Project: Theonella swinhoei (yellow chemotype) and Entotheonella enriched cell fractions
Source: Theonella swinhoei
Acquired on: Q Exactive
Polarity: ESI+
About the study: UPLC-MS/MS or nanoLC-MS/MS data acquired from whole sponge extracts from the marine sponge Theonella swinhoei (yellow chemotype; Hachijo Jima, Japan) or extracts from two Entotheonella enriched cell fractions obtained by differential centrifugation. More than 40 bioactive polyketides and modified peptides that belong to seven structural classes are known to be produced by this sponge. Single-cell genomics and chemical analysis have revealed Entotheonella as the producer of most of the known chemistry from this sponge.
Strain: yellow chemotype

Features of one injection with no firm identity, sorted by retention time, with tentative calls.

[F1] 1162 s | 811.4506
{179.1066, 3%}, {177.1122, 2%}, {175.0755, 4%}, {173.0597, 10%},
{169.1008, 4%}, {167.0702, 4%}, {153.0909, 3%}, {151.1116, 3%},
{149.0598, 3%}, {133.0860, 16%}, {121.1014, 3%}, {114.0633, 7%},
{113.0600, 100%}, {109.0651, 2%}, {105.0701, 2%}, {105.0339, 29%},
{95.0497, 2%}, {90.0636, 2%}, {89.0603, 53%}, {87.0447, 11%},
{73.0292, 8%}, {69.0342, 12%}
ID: Small ions: 89.0603 C4H9O2+, 87.0447 C4H7O2+, 73.0292 C3H5O2+.

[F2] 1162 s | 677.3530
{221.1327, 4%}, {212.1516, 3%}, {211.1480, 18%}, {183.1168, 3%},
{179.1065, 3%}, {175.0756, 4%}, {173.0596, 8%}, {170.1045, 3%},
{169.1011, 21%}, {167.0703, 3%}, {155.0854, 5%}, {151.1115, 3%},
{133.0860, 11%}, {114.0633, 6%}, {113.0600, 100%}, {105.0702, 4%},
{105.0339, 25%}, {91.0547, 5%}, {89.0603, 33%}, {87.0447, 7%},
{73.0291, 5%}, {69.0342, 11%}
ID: Small ions: 89.0603 C4H9O2+, 87.0447 C4H7O2+, 73.0291 C3H5O2+. Candidate ion formulas, none certain: C36H53O12+ (93% of fragment height).

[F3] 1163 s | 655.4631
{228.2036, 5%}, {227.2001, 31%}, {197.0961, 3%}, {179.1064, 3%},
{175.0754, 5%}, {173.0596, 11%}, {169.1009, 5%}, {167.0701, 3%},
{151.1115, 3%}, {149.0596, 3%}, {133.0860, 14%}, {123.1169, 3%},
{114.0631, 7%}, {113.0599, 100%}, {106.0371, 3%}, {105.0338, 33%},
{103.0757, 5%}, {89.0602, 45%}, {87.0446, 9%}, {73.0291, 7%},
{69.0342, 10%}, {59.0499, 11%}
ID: Tentative composition C33H67O12+. This ion alone may not settle the call. Confidence 0.69.
Assigned peaks: 59.0499 = C3H7O+; 69.0342 = C4H5O+; 73.0291 = C3H5O2+; 87.0446 = C4H7O2+; 89.0602 = C4H9O2+; 103.0757 = C5H11O2+; 105.0338 = C7H5O+; 113.0599 = C6H9O2+; 169.1009 = C13H13+; 175.0754 = C11H11O2+; 227.2001 = C14H27O2+

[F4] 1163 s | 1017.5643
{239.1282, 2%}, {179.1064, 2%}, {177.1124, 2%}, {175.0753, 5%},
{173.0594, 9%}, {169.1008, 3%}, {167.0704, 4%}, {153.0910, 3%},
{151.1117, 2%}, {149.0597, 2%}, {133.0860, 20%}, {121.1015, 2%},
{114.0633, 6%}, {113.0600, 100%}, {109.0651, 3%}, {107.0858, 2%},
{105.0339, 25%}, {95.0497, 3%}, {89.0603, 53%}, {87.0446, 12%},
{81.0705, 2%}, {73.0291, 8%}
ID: Small ions: 89.0603 C4H9O2+, 87.0446 C4H7O2+, 73.0291 C3H5O2+.

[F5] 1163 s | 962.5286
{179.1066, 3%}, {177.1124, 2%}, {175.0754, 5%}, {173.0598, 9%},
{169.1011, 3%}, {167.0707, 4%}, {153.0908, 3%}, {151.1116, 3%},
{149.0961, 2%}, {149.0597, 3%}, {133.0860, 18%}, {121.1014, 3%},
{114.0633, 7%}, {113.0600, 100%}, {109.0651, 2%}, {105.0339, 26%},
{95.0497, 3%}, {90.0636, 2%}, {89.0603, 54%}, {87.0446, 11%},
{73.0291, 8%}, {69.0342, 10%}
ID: Small ions: 89.0603 C4H9O2+, 87.0446 C4H7O2+, 73.0291 C3H5O2+.

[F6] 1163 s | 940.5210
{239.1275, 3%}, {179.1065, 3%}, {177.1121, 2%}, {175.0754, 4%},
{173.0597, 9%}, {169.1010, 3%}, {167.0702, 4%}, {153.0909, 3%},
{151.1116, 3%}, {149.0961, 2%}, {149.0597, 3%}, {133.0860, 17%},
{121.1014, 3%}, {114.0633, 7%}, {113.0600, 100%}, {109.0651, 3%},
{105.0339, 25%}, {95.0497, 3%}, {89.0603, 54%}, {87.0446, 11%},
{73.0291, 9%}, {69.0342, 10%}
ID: Tentative composition C48H78NO17+. Confidence 0.52.
Assigned peaks: 69.0342 = C4H5O+; 73.0291 = C3H5O2+; 87.0446 = C4H7O2+; 89.0603 = C4H9O2+; 105.0339 = C7H5O+; 113.0600 = C6H9O2+; 167.0702 = C9H11O3+; 175.0754 = C11H11O2+

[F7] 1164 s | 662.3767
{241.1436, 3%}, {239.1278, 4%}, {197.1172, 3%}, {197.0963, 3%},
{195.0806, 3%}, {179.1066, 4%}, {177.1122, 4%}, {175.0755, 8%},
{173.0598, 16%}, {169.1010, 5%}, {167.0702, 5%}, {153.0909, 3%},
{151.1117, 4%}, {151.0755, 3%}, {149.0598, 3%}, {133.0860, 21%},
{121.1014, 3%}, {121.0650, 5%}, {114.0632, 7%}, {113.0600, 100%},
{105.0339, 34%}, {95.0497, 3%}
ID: Candidate ion formulas, none certain: C32H56NO13+ (95% of fragment height).

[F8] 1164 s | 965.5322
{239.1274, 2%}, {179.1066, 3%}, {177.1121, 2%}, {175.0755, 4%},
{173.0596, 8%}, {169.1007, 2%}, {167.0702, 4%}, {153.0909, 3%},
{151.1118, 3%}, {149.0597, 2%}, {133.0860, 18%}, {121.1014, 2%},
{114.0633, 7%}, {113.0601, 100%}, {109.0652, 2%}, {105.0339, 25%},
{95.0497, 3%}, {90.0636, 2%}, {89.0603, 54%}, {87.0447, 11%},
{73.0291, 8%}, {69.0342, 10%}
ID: Small ions: 89.0603 C4H9O2+, 87.0447 C4H7O2+, 73.0291 C3H5O2+.

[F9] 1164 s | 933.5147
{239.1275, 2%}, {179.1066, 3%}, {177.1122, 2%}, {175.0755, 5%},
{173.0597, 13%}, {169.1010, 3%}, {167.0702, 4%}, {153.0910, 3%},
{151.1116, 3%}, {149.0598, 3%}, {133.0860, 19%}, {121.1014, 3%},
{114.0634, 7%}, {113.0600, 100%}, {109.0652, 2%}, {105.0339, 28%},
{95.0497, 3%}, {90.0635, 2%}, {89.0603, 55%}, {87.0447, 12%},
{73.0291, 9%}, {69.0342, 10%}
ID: Small ions: 89.0603 C4H9O2+, 87.0447 C4H7O2+, 73.0291 C3H5O2+.

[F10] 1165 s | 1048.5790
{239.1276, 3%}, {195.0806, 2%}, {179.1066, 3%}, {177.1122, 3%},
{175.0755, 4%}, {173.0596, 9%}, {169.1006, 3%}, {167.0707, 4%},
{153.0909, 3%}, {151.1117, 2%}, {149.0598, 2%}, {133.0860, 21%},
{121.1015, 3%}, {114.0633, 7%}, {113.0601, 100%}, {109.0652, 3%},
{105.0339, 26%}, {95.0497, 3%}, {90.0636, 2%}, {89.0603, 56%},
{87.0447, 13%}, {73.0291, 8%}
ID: Small ions: 89.0603 C4H9O2+, 87.0447 C4H7O2+, 73.0291 C3H5O2+.

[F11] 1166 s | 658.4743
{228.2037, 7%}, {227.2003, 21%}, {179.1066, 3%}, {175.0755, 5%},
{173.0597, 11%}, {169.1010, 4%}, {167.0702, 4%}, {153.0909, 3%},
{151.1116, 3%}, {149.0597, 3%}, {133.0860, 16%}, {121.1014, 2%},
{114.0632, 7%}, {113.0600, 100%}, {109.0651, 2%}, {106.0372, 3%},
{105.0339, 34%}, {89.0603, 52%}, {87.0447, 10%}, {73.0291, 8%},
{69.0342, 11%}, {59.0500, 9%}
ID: Tentative composition C32H68NO12+. Confidence 0.68.
Chance of each structure for C32H64O12 [M+NH4]+: CCCCCCCCCCCC(=O)OCCOCCOCCOCCOCCOCCOCCOCCOCCOCCO, p=0.29; none of these, p=0.71
Assigned peaks: 59.0500 = C3H7O+; 69.0342 = C4H5O+; 73.0291 = C3H5O2+; 87.0447 = C4H7O2+; 89.0603 = C4H9O2+; 105.0339 = C7H5O+; 113.0600 = C6H9O2+; 167.0702 = C9H11O3+; 169.1010 = C13H13+; 175.0755 = C11H11O2+; 227.2003 = C14H27O2+

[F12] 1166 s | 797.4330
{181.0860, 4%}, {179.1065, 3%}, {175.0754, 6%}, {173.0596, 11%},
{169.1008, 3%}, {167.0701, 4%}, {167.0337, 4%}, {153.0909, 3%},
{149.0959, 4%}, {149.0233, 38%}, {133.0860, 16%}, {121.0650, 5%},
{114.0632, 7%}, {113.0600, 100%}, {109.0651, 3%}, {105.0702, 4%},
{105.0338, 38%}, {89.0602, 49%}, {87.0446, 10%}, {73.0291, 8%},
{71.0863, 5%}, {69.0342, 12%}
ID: Tentative composition C41H65O15+. Confidence 0.57.
Chance of each structure for C41H64O15 [M+H]+: Diginatin, CC1OC(OC2C(O)CC(OC3C(O)CC(OC4CCC5(C)C(CCC6C5CC(O)C5(C)C(C7=CC(=O)OC7)C(O)CC65O)C4)OC3C)OC2C)CC(O)C1O, p=0.26; none of these, p=0.74
Assigned peaks: 69.0342 = C4H5O+; 71.0863 = C5H11+; 73.0291 = C3H5O2+; 87.0446 = C4H7O2+; 89.0602 = C4H9O2+; 105.0338 = C7H5O+; 105.0702 = C8H9+; 113.0600 = C6H9O2+; 121.0650 = C8H9O+; 149.0959 = C10H13O+; 167.0337 = C8H7O4+; 167.0701 = C9H11O3+; 175.0754 = C11H11O2+

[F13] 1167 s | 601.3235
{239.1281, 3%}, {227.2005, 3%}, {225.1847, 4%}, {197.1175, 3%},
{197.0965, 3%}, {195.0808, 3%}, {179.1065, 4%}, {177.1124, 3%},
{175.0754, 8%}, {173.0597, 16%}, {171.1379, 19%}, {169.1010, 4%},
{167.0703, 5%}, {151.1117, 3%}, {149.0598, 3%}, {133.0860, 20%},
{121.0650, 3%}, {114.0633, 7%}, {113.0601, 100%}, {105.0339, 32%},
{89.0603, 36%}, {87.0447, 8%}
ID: Small ions: 89.0603 C4H9O2+, 87.0447 C4H7O2+. Candidate ion formulas, none certain: C30H49O12+ (96% of fragment height).

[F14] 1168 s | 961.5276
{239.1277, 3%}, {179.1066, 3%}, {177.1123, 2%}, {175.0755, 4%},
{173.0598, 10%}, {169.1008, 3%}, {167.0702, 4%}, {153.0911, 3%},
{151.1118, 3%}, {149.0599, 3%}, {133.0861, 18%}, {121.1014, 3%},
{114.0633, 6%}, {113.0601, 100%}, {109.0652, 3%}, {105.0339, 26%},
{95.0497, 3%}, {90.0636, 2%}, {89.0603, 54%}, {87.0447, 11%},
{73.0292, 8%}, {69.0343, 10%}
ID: Small ions: 89.0603 C4H9O2+, 87.0447 C4H7O2+, 73.0292 C3H5O2+.

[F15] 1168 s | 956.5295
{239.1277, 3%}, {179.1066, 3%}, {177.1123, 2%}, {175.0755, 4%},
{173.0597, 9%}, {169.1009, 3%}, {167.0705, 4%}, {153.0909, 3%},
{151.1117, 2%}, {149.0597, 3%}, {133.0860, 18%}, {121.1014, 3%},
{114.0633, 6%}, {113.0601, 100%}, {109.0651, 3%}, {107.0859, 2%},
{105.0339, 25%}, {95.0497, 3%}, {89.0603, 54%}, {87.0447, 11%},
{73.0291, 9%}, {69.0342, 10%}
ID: Small ions: 89.0603 C4H9O2+, 87.0447 C4H7O2+, 73.0291 C3H5O2+.

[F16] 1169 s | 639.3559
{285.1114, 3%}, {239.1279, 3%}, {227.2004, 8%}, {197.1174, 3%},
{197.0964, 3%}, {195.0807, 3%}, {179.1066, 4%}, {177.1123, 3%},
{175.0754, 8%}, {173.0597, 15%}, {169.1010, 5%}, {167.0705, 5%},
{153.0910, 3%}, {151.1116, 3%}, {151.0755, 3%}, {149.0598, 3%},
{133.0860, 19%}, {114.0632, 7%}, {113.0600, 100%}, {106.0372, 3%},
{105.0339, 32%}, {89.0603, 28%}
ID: Small ions: 89.0603 C4H9O2+. Candidate ion formulas, none certain: C30H55O14+ (96% of fragment height); C37H51O9+ (96% of fragment height).

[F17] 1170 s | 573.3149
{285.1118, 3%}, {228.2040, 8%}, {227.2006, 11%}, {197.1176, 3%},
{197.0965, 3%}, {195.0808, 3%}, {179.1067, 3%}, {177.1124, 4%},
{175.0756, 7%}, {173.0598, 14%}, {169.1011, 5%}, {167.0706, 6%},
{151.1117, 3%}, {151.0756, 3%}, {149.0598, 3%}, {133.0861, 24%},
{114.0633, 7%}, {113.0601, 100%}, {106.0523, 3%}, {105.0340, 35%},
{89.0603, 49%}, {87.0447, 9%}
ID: Small ions: 89.0603 C4H9O2+, 87.0447 C4H7O2+.

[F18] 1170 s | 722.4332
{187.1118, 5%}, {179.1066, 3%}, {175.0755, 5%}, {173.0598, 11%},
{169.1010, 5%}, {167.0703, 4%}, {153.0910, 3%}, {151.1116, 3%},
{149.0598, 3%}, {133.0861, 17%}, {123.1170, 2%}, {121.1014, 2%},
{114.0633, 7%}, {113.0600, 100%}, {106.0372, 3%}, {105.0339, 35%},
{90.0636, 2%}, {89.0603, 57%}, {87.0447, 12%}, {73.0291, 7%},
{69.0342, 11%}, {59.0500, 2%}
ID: Small ions: 89.0603 C4H9O2+, 87.0447 C4H7O2+, 73.0291 C3H5O2+. Candidate ion formulas, none certain: C35H64NO14+ (93% of fragment height).

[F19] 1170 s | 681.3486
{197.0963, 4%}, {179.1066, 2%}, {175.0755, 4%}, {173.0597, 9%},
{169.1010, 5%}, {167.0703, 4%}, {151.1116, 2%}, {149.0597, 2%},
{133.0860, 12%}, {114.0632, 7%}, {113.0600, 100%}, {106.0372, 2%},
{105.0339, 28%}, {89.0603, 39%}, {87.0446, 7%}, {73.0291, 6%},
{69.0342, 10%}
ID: Small ions: 89.0603 C4H9O2+, 87.0446 C4H7O2+, 73.0291 C3H5O2+. Candidate ion formulas, none certain: C35H53O13+ (91% of fragment height).

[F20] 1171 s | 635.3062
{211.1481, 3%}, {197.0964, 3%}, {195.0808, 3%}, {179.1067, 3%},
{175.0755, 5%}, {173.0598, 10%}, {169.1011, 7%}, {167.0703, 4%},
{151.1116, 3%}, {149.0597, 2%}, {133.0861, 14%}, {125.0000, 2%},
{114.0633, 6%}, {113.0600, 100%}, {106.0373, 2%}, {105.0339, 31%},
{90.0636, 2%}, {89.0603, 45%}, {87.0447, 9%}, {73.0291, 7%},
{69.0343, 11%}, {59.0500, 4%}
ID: Small ions: 89.0603 C4H9O2+, 87.0447 C4H7O2+, 73.0291 C3H5O2+. Candidate ion formulas, none certain: C33H47O12+ (91% of fragment height).

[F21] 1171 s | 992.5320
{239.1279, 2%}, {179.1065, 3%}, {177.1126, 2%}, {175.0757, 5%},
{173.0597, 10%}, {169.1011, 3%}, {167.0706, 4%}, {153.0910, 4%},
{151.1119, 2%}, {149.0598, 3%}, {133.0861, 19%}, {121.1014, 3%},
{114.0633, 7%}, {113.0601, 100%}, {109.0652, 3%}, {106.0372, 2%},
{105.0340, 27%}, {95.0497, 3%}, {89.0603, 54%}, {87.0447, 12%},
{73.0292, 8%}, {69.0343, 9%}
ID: Small ions: 89.0603 C4H9O2+, 87.0447 C4H7O2+, 73.0292 C3H5O2+.

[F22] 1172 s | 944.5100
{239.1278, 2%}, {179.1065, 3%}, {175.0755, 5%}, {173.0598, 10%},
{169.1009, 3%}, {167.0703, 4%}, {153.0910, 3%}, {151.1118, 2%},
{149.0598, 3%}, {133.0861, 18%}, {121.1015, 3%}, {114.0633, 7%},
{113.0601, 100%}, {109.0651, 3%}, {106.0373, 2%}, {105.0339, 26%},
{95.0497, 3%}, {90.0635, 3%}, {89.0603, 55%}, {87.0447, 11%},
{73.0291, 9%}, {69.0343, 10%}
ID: Tentative composition C47H78NO18+. Confidence 0.53.
Assigned peaks: 69.0343 = C4H5O+; 73.0291 = C3H5O2+; 87.0447 = C4H7O2+; 89.0603 = C4H9O2+; 105.0339 = C7H5O+; 113.0601 = C6H9O2+; 175.0755 = C11H11O2+
